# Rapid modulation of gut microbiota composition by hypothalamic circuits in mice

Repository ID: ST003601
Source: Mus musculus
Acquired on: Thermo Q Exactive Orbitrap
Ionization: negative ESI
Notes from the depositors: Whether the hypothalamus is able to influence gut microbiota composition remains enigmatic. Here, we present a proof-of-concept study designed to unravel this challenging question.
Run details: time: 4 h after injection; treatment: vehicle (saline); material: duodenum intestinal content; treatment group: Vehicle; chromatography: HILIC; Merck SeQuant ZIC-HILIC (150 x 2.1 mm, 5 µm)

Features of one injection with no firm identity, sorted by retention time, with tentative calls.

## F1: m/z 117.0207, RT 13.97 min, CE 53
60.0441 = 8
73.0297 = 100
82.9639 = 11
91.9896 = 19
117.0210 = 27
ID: Tentative composition C5HN4-. Another ion of the same compound would help confirm this.

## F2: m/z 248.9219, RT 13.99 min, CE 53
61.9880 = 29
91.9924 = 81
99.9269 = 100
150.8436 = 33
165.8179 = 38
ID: Likely inorganic or metal-containing ion.

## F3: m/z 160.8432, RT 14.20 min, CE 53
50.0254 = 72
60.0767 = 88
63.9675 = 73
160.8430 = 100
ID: Likely inorganic or metal-containing ion. A better scan would help confirm this.

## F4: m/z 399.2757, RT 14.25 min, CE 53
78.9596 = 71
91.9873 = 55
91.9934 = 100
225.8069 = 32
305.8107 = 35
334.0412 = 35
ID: Tentative composition C22H39O6-. A better scan would help confirm this. Some main peaks are unassigned, so the spectrum may be mixed.

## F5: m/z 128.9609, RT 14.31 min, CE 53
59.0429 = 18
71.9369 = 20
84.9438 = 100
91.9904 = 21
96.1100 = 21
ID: Likely inorganic or metal-containing ion. A better scan would help confirm this. The spectrum may be mixed.

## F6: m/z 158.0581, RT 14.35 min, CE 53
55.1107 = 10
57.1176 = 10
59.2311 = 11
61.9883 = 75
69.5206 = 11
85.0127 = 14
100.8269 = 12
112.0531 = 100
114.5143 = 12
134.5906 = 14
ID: Tentative composition C3H13NO4P-.

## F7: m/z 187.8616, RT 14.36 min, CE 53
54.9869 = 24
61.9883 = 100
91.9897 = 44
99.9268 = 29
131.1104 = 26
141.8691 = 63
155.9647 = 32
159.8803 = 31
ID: Likely inorganic or metal-containing ion. A better scan would help confirm this.

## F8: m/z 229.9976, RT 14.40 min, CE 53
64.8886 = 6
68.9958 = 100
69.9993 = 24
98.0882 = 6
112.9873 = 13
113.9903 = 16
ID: Tentative composition C4H3F6O4-. The selected precursor is its M+1 isotope peak.

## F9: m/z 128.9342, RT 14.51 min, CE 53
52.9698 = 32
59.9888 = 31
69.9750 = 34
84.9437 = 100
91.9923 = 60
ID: Likely inorganic or metal-containing ion. The spectrum may be mixed.

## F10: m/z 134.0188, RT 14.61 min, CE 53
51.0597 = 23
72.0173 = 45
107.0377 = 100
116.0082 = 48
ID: Tentative composition C5HN4O-. The selected precursor is its M+1 isotope peak. The spectrum may be mixed.

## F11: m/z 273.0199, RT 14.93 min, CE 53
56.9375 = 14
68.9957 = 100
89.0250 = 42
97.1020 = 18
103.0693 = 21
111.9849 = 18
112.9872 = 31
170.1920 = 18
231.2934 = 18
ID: By mass alone: 89.0250 C3H5O3-. Possible markers: 89.0250 (lactate). No confident formula. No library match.

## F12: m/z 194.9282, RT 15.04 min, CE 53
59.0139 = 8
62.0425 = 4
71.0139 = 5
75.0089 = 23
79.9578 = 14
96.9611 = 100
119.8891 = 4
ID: Possibly a dimer of the ion at 96.9611. No confident formula. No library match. The spectrum may be mixed.

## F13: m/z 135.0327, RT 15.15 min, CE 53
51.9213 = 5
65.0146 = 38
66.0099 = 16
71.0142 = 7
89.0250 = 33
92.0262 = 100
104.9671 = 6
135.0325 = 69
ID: Mass differences fit HNCO to 92.0262. No confident formula. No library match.

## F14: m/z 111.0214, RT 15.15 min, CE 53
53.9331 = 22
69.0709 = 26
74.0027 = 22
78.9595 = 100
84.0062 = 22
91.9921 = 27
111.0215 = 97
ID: Likely inorganic or metal-containing ion. A better scan would help confirm this.

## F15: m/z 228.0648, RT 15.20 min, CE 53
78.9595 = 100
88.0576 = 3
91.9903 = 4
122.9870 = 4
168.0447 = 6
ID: Ranked ion formulas (unconfirmed): C6H15NO6P- (52% of fragment height). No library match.
